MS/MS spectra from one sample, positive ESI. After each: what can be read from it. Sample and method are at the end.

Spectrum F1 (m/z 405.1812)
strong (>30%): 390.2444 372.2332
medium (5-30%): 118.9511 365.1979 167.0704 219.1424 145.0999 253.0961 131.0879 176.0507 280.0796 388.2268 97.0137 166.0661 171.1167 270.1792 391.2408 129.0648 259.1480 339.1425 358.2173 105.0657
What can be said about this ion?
Tentative composition C24H25N2O4+. Some main peaks are unassigned, so the spectrum may be mixed. It comes off at 173 s.

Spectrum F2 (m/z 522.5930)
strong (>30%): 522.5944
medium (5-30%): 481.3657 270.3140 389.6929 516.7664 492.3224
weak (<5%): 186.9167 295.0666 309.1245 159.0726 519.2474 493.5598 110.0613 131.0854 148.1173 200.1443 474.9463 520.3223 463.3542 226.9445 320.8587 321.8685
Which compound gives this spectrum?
Tentative composition C36H76N+. This scan alone may not settle the call. It comes off at 511 s.

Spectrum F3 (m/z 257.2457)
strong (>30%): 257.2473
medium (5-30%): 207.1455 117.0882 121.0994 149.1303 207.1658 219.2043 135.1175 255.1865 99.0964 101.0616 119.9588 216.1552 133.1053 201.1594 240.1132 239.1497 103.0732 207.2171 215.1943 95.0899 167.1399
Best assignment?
Tentative composition C16H33O2+. This scan alone may not settle the call. It comes off at 527 s.

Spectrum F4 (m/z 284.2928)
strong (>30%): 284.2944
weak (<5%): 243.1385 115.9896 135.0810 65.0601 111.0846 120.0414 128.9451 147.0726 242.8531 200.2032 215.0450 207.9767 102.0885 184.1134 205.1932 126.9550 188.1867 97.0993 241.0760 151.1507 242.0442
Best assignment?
Tentative composition C18H38NO+. This scan alone may not settle the call. It comes off at 536 s.

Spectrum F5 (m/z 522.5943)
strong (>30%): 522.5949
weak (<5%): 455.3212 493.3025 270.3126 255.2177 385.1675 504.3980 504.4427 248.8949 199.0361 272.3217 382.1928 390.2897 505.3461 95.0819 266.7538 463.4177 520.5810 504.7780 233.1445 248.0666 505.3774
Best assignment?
Tentative composition C36H76N+. This scan alone may not settle the call. It comes off at 543 s.

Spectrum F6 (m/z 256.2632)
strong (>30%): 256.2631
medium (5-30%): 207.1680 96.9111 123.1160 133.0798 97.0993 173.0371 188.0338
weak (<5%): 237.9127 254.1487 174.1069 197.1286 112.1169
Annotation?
Tentative composition C16H34NO+. This scan alone may not settle the call. It comes off at 550 s.

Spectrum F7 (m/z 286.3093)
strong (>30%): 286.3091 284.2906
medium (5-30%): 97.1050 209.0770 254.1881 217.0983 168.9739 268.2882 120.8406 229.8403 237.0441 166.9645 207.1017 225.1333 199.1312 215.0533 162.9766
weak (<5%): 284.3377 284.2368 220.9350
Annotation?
The ion is C18H40NO+. This scan alone may not settle the call. It comes off at 553 s.

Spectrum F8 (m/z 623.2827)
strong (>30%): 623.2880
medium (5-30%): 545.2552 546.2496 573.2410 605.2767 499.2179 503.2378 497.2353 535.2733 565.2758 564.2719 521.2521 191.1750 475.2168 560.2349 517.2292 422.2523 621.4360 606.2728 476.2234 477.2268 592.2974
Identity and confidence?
Losses from the precursor: C6H10O4 to 477.2268. Ion C36H39N4O6+, likely [M+H]+ of C36H38N4O6; structure open. This scan alone may not settle the call. It comes off at 555 s.

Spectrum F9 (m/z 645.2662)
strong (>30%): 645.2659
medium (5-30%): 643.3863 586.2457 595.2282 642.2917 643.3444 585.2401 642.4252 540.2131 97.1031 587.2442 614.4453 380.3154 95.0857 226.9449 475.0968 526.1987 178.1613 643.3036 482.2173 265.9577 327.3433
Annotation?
Losses from the precursor: C2H4O2 to 585.2401. Tentative composition C36H38N4NaO6+. Another ion of the same compound would help confirm this. It comes off at 556 s.

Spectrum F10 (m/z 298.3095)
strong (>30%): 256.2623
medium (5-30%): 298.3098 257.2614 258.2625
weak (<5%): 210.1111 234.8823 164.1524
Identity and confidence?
Losses from the precursor: C3H6 to 256.2623. Ion C19H40NO+, likely [M+H]+ of C19H39NO; structure open. This scan alone may not settle the call. It comes off at 560 s.
Structure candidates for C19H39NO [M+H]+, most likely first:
  Palmitoylisopropylamide, CCCCCCCCCCCCCCCC(=O)NC(C)C (0.30)
  Hexadecanoic acid propylamide, CCCCCCCCCCCCCCCC(=O)NCCC (0.03)
  none of these (0.67)

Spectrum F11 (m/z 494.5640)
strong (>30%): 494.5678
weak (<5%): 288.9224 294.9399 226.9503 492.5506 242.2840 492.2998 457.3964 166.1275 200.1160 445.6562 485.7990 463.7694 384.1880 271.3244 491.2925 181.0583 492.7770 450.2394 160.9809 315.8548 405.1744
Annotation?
Tentative composition C34H72N+. This scan alone may not settle the call. It comes off at 562 s.

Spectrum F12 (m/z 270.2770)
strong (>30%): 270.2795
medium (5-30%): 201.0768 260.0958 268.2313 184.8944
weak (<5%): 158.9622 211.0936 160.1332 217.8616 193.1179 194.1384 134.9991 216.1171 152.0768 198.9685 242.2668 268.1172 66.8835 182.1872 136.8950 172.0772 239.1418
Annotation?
Tentative composition C17H36NO+. This scan alone may not settle the call. It comes off at 568 s.

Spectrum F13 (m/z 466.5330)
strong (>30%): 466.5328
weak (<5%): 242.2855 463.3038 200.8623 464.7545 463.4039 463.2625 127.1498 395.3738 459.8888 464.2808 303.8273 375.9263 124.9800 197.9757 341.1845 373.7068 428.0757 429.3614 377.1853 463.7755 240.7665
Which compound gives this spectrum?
Tentative composition C32H68N+. This scan alone may not settle the call. It comes off at 574 s.

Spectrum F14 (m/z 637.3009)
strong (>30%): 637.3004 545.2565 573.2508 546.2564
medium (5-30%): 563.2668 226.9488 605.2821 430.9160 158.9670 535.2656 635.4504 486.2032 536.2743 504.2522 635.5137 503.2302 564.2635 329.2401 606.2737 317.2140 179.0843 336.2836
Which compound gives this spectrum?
Ion C37H41N4O6+, likely [M+H]+ of C37H40N4O6; structure open. Class: Tetrapyrroles and derivatives. This scan alone may not settle the call. It comes off at 589 s.
Structure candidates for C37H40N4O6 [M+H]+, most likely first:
  C=Cc1c(C)c2cc3[nH]c(cc4nc(c(CC(=O)OC)c5nc(cc1[nH]2)C(C)=C5C(=O)OC)C(CCC(=O)OC)C4C)c(C)c3C=C (0.30)
  C=Cc1cc2cc3[nH]c(cc4nc(cc5nc(cc1[nH]2)C(C)=C5CCC(=O)OC)C(CCC(=O)OC)=C4C)c(C)c3CCC(=O)OC (0.03)
  none of these (0.67)

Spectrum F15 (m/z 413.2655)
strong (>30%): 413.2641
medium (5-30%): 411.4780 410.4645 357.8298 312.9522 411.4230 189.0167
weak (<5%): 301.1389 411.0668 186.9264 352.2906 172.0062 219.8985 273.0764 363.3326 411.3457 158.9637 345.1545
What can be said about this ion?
Tentative composition C24H38NaO4+. This scan alone may not settle the call. It comes off at 605 s.

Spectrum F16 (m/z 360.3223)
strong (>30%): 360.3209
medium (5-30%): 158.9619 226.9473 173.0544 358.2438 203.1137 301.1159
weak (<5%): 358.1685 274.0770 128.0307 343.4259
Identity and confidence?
Tentative composition C22H43NNaO+. Another ion of the same compound would help confirm this. It comes off at 610 s.

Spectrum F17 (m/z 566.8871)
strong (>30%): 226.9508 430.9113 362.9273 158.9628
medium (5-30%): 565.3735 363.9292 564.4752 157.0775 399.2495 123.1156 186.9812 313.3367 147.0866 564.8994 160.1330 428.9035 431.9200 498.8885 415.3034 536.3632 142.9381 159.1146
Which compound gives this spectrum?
Likely inorganic or metal-containing ion. This scan alone may not settle the call. It comes off at 619 s.

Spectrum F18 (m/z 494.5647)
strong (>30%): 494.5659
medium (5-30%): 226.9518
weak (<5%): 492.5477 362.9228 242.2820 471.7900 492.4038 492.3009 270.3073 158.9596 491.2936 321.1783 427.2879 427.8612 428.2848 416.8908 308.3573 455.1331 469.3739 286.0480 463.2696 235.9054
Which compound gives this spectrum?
Tentative composition C34H72N+. This scan alone may not settle the call. It comes off at 625 s.

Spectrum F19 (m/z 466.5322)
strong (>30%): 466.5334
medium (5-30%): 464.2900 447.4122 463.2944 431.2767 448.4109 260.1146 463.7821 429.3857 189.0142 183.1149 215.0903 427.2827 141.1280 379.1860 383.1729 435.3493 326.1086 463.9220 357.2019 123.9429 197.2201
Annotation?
Tentative composition C32H68N+. This scan alone may not settle the call. It comes off at 628 s.

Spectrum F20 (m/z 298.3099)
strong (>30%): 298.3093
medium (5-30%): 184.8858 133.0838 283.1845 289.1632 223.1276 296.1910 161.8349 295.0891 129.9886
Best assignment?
Tentative composition C19H40NO+. It comes off at 629 s.

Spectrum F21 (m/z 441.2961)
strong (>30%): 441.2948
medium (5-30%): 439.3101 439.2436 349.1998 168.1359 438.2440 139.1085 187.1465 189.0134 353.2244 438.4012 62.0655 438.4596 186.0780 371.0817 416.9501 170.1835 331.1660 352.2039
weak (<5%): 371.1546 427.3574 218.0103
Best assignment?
Tentative composition C26H42NaO4+. This scan alone may not settle the call. It comes off at 632 s.

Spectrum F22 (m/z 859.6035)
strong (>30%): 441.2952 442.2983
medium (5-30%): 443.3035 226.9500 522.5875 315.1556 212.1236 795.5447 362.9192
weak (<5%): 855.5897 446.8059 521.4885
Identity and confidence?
The ion is C52H84NaO8+. This scan alone may not settle the call. It comes off at 636 s.

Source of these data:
Species: Cyanobacteria
MS platform: maXis
Preparation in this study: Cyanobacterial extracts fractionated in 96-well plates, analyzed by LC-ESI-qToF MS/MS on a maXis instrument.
Sample: method: LC-ESI-qToF MS/MS, maXis
Data set: Cyanobacteria
